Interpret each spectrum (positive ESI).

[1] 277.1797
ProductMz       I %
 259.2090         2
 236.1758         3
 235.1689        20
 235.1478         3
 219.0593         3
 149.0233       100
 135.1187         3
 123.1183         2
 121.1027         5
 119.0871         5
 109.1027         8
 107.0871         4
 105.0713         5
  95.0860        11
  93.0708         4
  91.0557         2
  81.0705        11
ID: Formula candidates: C17H25O3+ 0.47. Low-mass fragments fit 95.0860 C7H11+, 81.0705 C6H9+. Retention time: 321 s.

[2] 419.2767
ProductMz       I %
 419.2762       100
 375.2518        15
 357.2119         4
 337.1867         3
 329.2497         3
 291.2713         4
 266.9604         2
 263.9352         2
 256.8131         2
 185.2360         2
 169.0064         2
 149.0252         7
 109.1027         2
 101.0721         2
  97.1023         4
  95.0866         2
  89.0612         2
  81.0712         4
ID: Ion formula C23H40NaO5+; adduct and structure open. Another ion of the same compound would help confirm this. Retention time: 331 s.

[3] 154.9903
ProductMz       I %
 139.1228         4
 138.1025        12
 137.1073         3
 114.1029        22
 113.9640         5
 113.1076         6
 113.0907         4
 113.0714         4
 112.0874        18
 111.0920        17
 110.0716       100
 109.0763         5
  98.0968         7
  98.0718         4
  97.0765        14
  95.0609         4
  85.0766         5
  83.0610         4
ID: Not annotated. Retention time: 367 s.

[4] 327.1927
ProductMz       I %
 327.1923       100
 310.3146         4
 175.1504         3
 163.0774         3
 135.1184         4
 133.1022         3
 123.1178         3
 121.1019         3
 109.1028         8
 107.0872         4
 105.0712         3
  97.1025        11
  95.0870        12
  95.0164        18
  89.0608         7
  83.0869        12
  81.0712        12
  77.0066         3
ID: Low-mass fragments fit 133.1022 C10H13+, 123.1178 C9H15+, 121.1019 C9H13+, 89.0608 C4H9O2+. Commonly read as 89.0608 (polyethylene glycol unit), though other structures fit. Retention time: 318 s.

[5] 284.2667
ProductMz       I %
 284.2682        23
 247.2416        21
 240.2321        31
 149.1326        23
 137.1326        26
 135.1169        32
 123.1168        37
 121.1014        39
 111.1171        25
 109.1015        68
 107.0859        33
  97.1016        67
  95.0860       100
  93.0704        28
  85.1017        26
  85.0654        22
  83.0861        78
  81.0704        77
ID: Tentative composition C18H35O2+. What was isolated is the M+1 isotope of that ion. (p = 0.74). Retention time: 336 s.

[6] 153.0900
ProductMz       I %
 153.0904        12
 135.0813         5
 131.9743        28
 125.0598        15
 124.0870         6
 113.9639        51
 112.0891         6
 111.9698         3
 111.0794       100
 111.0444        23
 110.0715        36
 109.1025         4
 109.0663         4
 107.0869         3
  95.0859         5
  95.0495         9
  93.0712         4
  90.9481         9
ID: Neutral losses: C2H4 to 125.0598, C2H2O to 111.0794, C3H6 to 111.0444. Low-mass fragments fit 135.0813 C9H11O+, 124.0870 C6H10N3+, 111.0444 C6H7O2+, 110.0715 C5H8N3+, 95.0859 C7H11+, 95.0495 C6H7O+. Commonly read as 110.0715 (histidine immonium), though other structures fit. Retention time: 190 s.

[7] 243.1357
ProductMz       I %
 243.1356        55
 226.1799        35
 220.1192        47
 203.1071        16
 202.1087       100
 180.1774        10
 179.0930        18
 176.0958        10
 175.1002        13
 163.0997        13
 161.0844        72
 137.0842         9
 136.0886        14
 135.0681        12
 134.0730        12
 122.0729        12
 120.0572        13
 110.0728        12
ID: Ion formula C12H15N6+; adduct and structure open. Another ion of the same compound would help confirm this. Much of the strong signal is not assigned to this ion. Retention time: 369 s.

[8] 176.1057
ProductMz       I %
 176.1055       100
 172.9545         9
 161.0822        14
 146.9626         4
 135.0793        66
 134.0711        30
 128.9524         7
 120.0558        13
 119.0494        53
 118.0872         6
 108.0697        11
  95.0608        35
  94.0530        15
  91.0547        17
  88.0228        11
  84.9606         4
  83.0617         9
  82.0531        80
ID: Low-mass fragments fit 134.0711 C7H8N3+, 120.0558 C6H6N3+, 118.0872 C5H12NO2+, 91.0547 C7H7+. Commonly read as 91.0547 (benzyl or tropylium), though other structures fit. Retention time: 193 s.

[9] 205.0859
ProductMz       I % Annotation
 165.1135         5
 150.0267        10
 149.0233       100 C8H5O3+ loss of C4H8
 131.9744         5
 121.0285         3
 115.9655         2
 113.9639        10
ID: Tentative composition C12H13O3+. The call may need more than this one scan. (p = 0.84). Retention time: 330 s.
Possible structures for C12H14O4 [M+H-H2O]+ (probability): Monobutyl phthalate, CCCCOC(=O)c1ccccc1C(=O)O, p=0.30 | not listed, p=0.70

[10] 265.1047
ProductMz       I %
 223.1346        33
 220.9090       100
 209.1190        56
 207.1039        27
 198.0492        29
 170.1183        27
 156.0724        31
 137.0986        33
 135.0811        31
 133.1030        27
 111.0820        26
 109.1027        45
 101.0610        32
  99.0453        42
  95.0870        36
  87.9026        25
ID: Low-mass fragments fit 135.0811 C9H11O+. Retention time: 253 s.

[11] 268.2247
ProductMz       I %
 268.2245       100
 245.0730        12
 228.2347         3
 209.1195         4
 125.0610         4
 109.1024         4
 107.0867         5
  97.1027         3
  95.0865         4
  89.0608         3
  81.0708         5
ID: Ion formula C14H31NNaO2+; adduct and structure open. Another ion of the same compound would help confirm this. Retention time: 222 s.

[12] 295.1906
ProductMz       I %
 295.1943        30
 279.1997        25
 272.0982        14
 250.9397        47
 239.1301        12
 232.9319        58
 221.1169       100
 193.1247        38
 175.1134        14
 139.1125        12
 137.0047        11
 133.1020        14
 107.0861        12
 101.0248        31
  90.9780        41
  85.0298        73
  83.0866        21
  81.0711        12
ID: Ion formula C17H27O4+; adduct and structure open. Retention time: 291 s.

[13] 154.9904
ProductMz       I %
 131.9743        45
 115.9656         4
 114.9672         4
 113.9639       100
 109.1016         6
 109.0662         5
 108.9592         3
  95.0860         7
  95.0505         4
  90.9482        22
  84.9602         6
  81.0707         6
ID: Likely iron adduct ion: FeC4H7N2O+. (p = 0.92). Retention time: 152 s.

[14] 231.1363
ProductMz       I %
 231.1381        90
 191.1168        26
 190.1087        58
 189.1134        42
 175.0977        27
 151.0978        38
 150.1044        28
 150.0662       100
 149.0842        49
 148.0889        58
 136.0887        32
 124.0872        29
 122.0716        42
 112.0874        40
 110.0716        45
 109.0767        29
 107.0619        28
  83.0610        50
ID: Low-mass fragments fit 124.0872 C6H10N3+, 122.0716 C6H8N3+, 112.0874 C5H10N3+, 110.0716 C5H8N3+, 109.0767 C6H9N2+, 83.0610 C4H7N2+. Commonly read as 110.0716 (histidine immonium), though other structures fit. Retention time: 396 s.

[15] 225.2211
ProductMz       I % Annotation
 191.1794        42 C14H23+ loss of CH6O
 149.1326        27
 135.1169        39
 125.0710        41
 124.0870        25
 123.1171        36 C9H15+ loss of C6H14O
 121.1015        32 C9H13+ loss of C6H16O
 113.0597        27
 111.1172        25 C8H15+ loss of C7H14O
 109.1014        82 C8H13+ loss of C7H16O
 107.0861        35 C8H11+ loss of C7H18O
 105.0702        39
  97.1016        61 C7H13+ loss of C8H16O
  95.0860        86 C7H11+ loss of C8H18O
  90.9771       100
  85.0290        57
  83.0861        53 C6H11+ loss of C9H18O
  81.0705        67 C6H9+ loss of C9H20O
ID: Tentative composition C15H29O+. (p = 0.81). Retention time: 314 s.

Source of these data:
Source given for the study: environmental samples
Acquired on: Q-Exactive
Preparation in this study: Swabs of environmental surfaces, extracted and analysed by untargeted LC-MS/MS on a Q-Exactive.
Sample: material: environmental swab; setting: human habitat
Dataset: MS Human Habitat Group 2
